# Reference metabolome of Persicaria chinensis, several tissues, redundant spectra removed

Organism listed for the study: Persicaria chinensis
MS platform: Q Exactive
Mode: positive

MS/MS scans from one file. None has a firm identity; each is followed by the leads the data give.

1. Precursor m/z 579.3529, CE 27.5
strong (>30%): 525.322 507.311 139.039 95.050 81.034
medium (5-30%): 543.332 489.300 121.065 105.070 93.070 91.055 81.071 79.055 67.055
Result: C32H51O9+; most likely C32H50O9 as [M+H]+. No structure assigned.
Fragment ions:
- m/z 67.055 C5H7+
- m/z 79.055 C6H7+
- m/z 81.034 C5H5O+
- m/z 81.071 C6H9+
- m/z 91.055 C7H7+
- m/z 93.070 C7H9+
- m/z 95.050 C6H7O+
- m/z 105.070 C8H9+
- m/z 121.065 C8H9O+
- m/z 139.039 C7H7O3+
- m/z 489.300 C32H41O4+
- m/z 507.311 C32H43O5+
- m/z 525.322 C32H45O6+
- m/z 543.332 C32H47O7+

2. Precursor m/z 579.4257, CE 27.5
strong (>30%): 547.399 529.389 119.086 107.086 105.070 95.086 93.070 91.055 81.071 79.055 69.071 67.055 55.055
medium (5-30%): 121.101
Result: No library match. No formula scored well. Precursor loses CH4O to 547.399. Low-mass fragments fit 121.101 C9H13+, 119.086 C9H11+, 107.086 C8H11+, 105.070 C8H9+, 95.086 C7H11+, 93.070 C7H9+, 91.055 C7H7+. Often a marker: 91.055 (benzyl or tropylium); isomers are possible.

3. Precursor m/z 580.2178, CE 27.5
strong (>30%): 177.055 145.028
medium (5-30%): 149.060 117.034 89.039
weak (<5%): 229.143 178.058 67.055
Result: Best ion formula, uncertain: C31H34NO10+.
Fragment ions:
- m/z 67.055 C5H7+
- m/z 89.039 C7H5+
- m/z 117.034 C8H5O+
- m/z 145.028 C9H5O2+
- m/z 149.060 C9H9O2+
- m/z 177.055 C10H9O3+
- m/z 229.143 C12H21O4+

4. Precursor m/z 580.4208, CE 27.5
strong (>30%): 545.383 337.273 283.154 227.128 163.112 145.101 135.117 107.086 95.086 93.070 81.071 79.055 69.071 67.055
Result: Best ion formula, uncertain: C33H58NO7+.
Fragment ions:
- m/z 67.055 C5H7+
- m/z 69.071 C5H9+
- m/z 79.055 C6H7+
- m/z 81.071 C6H9+
- m/z 93.070 C7H9+
- m/z 95.086 C7H11+
- m/z 107.086 C8H11+
- m/z 135.117 C10H15+
- m/z 145.101 C11H13+
- m/z 163.112 C11H15O+
- m/z 227.128 C12H19O4+
- m/z 283.154 C15H23O5+

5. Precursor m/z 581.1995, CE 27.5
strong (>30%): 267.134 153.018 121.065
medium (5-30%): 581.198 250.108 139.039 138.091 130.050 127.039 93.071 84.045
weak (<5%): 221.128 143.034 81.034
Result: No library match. No formula scored well. Low-mass fragments fit 139.039 C7H7O3+, 138.091 C8H12NO+, 130.050 C5H8NO3+, 127.039 C6H7O3+, 121.065 C8H9O+.

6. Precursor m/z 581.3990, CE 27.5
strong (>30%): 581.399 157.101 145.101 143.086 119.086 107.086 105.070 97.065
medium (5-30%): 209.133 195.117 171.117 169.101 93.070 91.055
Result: Best ion formula, uncertain: C40H53O3+.
Fragment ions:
- m/z 91.055 C7H7+
- m/z 93.070 C7H9+
- m/z 97.065 C6H9O+
- m/z 105.070 C8H9+
- m/z 107.086 C8H11+
- m/z 119.086 C9H11+
- m/z 143.086 C11H11+
- m/z 145.101 C11H13+
- m/z 157.101 C12H13+
- m/z 169.101 C13H13+
- m/z 171.117 C13H15+
- m/z 195.117 C15H15+
- m/z 209.133 C16H17+
- m/z 581.399 precursor

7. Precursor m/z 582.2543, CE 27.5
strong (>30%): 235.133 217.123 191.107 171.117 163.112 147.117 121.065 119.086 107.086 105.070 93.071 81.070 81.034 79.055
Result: Best ion formula, uncertain: C28H40NO12+.
Fragment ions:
- m/z 79.055 C6H7+
- m/z 81.034 C5H5O+
- m/z 81.070 C6H9+
- m/z 93.071 C7H9+
- m/z 105.070 C8H9+
- m/z 107.086 C8H11+
- m/z 119.086 C9H11+
- m/z 121.065 C8H9O+
- m/z 147.117 C11H15+
- m/z 163.112 C11H15O+
- m/z 171.117 C13H15+
- m/z 191.107 C12H15O2+
- m/z 217.123 C14H17O2+
- m/z 235.133 C14H19O3+

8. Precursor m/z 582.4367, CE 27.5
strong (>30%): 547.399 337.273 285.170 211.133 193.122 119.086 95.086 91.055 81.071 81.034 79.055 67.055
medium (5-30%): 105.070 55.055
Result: Best ion formula, uncertain: C33H60NO7+.
Fragment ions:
- m/z 55.055 C4H7+
- m/z 67.055 C5H7+
- m/z 79.055 C6H7+
- m/z 81.034 C5H5O+
- m/z 81.071 C6H9+
- m/z 91.055 C7H7+
- m/z 95.086 C7H11+
- m/z 105.070 C8H9+
- m/z 119.086 C9H11+
- m/z 193.122 C12H17O2+
- m/z 211.133 C12H19O3+
- m/z 285.170 C15H25O5+
- m/z 337.273 C21H37O3+
- m/z 547.399 C33H55O6+

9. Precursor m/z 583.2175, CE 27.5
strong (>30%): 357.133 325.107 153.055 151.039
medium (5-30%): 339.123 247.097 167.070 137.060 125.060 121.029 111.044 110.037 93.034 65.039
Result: Best ion formula, uncertain: C31H35O11+.
Fragment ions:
- m/z 65.039 C5H5+
- m/z 93.034 C6H5O+
- m/z 110.037 C6H6O2+•
- m/z 111.044 C6H7O2+
- m/z 121.029 C7H5O2+
- m/z 125.060 C7H9O2+
- m/z 137.060 C8H9O2+
- m/z 151.039 C8H7O3+
- m/z 153.055 C8H9O3+
- m/z 167.070 C9H11O3+
- m/z 247.097 C14H15O4+
- m/z 325.107 C19H17O5+
- m/z 339.123 C20H19O5+
- m/z 357.133 C20H21O6+

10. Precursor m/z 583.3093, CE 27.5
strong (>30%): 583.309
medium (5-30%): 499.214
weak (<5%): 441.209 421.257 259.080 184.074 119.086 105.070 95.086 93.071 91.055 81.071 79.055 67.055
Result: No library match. No formula scored well. Precursor loses C6H10O5 to 421.257. Low-mass fragments fit 119.086 C9H11+, 105.070 C8H9+, 95.086 C7H11+, 91.055 C7H7+, 81.071 C6H9+. Often a marker: 91.055 (benzyl or tropylium); isomers are possible.

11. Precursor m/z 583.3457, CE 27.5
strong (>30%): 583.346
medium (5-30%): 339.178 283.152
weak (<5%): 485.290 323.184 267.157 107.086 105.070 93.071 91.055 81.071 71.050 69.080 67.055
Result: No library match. No formula scored well. Low-mass fragments fit 107.086 C8H11+, 105.070 C8H9+.

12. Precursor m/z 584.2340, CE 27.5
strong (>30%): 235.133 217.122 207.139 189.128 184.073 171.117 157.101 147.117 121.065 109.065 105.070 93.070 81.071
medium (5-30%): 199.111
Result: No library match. Candidate ion formulas, none certain: C27H38NO13+ (score 0.85, explains 83%). Assuming C27H38NO13+: fragment formulas: 235.133 C14H19O3+, 217.122 C14H17O2+, 207.139 C13H19O2+, 199.111 C14H15O+, 189.128 C13H17O+, 171.117 C13H15+, 157.101 C12H13+, 147.117 C11H15+, 121.065 C8H9O+, 109.065 C7H9O+, 105.070 C8H9+, 93.070 C7H9+, 81.071 C6H9+.

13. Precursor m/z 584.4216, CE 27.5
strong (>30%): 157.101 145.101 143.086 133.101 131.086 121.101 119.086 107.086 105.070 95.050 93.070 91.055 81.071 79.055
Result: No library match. Candidate ion formulas, none certain: C38H54N3O2+ (score 0.38, explains 91%). Low-mass fragments fit 157.101 C12H13+, 145.101 C11H13+, 143.086 C11H11+, 133.101 C10H13+, 131.086 C10H11+, 121.101 C9H13+, 119.086 C9H11+, 107.086 C8H11+, 105.070 C8H9+, 95.050 C6H7O+, 93.070 C7H9+, 91.055 C7H7+. Often a marker: 91.055 (benzyl or tropylium); isomers are possible.

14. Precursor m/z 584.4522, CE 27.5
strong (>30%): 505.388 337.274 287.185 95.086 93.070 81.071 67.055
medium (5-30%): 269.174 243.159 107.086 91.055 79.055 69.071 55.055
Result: C33H62NO7+; most likely C33H58O7 as [M+NH4]+. No structure assigned.
Fragment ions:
- m/z 55.055 C4H7+
- m/z 67.055 C5H7+
- m/z 69.071 C5H9+
- m/z 79.055 C6H7+
- m/z 81.071 C6H9+
- m/z 91.055 C7H7+
- m/z 93.070 C7H9+
- m/z 95.086 C7H11+
- m/z 107.086 C8H11+
- m/z 243.159 C13H23O4+
- m/z 269.174 C15H25O4+
- m/z 287.185 C15H27O5+
- m/z 337.274 C21H37O3+
- m/z 505.388 C31H53O5+

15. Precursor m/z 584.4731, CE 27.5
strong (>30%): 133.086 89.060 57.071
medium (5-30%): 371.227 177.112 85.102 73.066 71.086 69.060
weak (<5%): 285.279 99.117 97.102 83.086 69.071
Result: Tentatively CCCCCCCCCCCCCCOCCOCCOCCOCCOCCOCCOCCOCCO or a related isomer (C30H62O9, [M+NH4]+). Class: Organooxygen compounds.
Fragment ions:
- m/z 57.071 C4H9+
- m/z 69.071 C5H9+
- m/z 71.086 C5H11+
- m/z 73.066 C4H9O+
- m/z 83.086 C6H11+
- m/z 85.102 C6H13+
- m/z 89.060 C4H9O2+
- m/z 97.102 C7H13+
- m/z 99.117 C7H15+
- m/z 133.086 C6H13O3+
- m/z 177.112 C8H17O4+
- m/z 285.279 C18H37O2+
- m/z 371.227 C16H35O9+
Chance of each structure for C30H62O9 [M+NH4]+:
- CCCCCCCCCCCCCCOCCOCCOCCOCCOCCOCCOCCOCCO: 59%
- not listed: 41%
